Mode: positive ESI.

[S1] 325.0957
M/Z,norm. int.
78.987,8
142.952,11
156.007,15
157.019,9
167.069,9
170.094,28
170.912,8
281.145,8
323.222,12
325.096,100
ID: The ion is C13H17N4O4S+. This scan alone may not settle the call. Retention time: 3.8 min.

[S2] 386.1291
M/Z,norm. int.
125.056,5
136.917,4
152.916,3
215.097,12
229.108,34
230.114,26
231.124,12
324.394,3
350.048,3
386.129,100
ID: Ion C18H20N5O3S+, likely [M+H]+ of C18H19N5O3S; structure open. (p = 0.81). Retention time: 4.8 min.
Structure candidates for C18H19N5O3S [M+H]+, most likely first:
  21% COc1ccc(C)c(Nc2nccnc2NS(=O)(=O)c2cccc(N)c2)c1
  79% not listed

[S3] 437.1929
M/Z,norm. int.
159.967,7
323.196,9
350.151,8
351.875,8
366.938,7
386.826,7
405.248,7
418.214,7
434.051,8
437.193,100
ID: Tentative composition C24H30NaO6+. Retention time: 5.2 min.

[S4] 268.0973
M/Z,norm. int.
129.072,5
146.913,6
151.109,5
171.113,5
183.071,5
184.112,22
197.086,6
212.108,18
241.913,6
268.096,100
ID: Tentative composition C16H14NO3+. Retention time: 4.6 min.

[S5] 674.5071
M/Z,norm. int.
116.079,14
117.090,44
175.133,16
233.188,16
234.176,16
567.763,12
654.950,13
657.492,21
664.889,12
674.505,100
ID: The ion is C33H72NO12+. This scan alone may not settle the call. Retention time: 5.3 min.

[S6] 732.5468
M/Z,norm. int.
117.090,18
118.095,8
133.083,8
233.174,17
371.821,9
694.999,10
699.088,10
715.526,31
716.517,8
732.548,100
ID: Tentative composition C36H78NO13+. This scan alone may not settle the call. Retention time: 5.6 min.

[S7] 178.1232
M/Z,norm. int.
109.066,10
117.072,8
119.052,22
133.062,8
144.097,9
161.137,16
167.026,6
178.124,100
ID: Tentative composition C11H16NO+. This scan alone may not settle the call. Retention time: 4.9 min.

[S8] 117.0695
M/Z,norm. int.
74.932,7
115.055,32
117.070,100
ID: Tentative composition C9H9+. This scan alone may not settle the call. Retention time: 4.2 min.

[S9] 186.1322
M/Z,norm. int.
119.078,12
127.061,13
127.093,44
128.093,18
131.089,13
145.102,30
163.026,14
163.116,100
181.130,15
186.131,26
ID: No confident match or formula. Retention time: 3.8 min.

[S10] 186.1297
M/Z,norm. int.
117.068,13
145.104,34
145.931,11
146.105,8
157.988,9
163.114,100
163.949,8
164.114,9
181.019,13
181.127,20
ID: No annotation. Retention time: 3.8 min.

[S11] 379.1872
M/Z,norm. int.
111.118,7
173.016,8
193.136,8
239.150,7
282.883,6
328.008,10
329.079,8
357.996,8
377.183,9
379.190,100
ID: Tentative composition C22H28NaO4+. This scan alone may not settle the call. Retention time: 5.6 min.

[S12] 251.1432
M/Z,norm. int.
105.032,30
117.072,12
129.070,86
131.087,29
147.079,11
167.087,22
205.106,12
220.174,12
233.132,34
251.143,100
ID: Fragments: 233.132 C18H17+, 147.079 C10H11O+, 129.070 C10H9+. Ion C18H19O+, likely [M+H]+ of C18H18O; structure open. Retention time: 5.2 min.

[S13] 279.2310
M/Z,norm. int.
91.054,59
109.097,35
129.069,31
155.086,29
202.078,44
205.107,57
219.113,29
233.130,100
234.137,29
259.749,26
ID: The ion is C18H31O2+. This scan alone may not settle the call. Retention time: 4.7 min.

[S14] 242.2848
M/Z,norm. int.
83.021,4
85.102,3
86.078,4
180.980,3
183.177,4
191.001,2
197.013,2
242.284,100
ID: Tentative composition C16H36N+. Retention time: 5.4 min.

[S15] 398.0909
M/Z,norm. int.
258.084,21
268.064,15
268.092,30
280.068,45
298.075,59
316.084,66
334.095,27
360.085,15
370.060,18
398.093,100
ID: Losses from the precursor: C2H4 to 370.060. Retention time: 5.0 min.

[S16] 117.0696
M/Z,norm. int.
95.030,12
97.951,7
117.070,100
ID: Tentative composition C9H9+. This scan alone may not settle the call. Retention time: 3.6 min.

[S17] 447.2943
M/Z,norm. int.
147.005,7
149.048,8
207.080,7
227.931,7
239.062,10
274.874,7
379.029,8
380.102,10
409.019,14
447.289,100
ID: Tentative composition C21H44NaO8+. Another ion of the same compound would help confirm this. Retention time: 4.0 min.

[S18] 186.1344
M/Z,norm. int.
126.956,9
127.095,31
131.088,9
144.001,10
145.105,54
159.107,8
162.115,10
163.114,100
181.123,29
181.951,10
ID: Not annotated. Retention time: 3.7 min.

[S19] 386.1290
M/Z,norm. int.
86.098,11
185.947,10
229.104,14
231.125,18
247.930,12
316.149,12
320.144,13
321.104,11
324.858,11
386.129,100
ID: Tentative composition C18H20N5O3S+. This scan alone may not settle the call. Retention time: 4.2 min.

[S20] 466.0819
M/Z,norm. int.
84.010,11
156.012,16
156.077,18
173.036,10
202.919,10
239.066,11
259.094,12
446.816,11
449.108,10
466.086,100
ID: Tentative composition C18H20N5O6S2+. This scan alone may not settle the call. Retention time: 4.0 min.

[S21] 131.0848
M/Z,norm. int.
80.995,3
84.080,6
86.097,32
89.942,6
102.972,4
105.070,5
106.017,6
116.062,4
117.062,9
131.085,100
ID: Fragments with one fitting formula: 105.070 C8H9+. Retention time: 3.2 min.

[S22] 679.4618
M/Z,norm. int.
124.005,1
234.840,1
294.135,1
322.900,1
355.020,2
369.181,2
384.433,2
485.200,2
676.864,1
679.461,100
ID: Tentative composition C33H68NaO12+. Another ion of the same compound would help confirm this. Retention time: 5.3 min.

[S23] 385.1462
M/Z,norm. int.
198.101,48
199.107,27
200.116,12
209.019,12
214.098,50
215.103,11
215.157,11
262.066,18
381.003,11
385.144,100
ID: Tentative composition C18H21N6O2S+. This scan alone may not settle the call. Retention time: 4.0 min.

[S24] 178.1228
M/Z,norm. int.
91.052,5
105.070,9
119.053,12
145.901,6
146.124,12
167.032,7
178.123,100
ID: The ion is C11H16NO+. Retention time: 5.8 min.

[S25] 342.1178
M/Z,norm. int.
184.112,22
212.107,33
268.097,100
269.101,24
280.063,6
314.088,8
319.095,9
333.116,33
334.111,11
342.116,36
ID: Reads as metal adduct ion. (p = 0.51). Retention time: 5.0 min.

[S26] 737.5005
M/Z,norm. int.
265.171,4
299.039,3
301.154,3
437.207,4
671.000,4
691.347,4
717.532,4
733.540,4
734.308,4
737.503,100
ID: The ion is C36H74NaO13+. Another ion of the same compound would help confirm this. Retention time: 5.6 min.

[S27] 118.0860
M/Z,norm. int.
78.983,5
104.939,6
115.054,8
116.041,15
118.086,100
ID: The ion is C5H12NO2+. Retention time: 5.2 min.

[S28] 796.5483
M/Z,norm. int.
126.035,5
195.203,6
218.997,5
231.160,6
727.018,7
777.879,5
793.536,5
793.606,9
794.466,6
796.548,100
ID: Tentative composition C42H80NNaO9P+. Another ion of the same compound would help confirm this. Retention time: 5.9 min.

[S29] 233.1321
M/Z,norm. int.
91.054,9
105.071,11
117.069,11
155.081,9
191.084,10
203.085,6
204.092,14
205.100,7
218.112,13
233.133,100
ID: The ion is C18H17+. This scan alone may not settle the call. Retention time: 4.2 min.

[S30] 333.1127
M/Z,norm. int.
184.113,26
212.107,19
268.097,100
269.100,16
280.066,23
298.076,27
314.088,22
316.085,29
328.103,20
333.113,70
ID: Reads as metal adduct ion. (p = 0.62). Retention time: 5.0 min.

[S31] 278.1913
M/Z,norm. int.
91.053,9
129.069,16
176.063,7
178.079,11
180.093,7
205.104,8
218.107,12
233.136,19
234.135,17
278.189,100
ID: Tentative composition C20H24N+. Retention time: 4.7 min.

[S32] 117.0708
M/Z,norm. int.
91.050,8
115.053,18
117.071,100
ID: The ion is C9H9+. Retention time: 4.2 min.

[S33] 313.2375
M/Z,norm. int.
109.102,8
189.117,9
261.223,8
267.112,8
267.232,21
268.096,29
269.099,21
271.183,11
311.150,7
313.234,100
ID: The ion is C18H33O4+. This scan alone may not settle the call. Retention time: 5.7 min.

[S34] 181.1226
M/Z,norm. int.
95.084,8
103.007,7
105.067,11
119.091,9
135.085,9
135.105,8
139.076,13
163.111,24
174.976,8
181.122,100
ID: Ion C11H17O2+, likely [M+H]+ of C11H16O2; structure open. Retention time: 4.1 min.

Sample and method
Organism listed for the study: Homo sapiens
Acquired on: maXis
Study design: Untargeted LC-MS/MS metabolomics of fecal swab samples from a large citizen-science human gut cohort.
Data set: AmericanGut3K dataset
Tags: Fecal
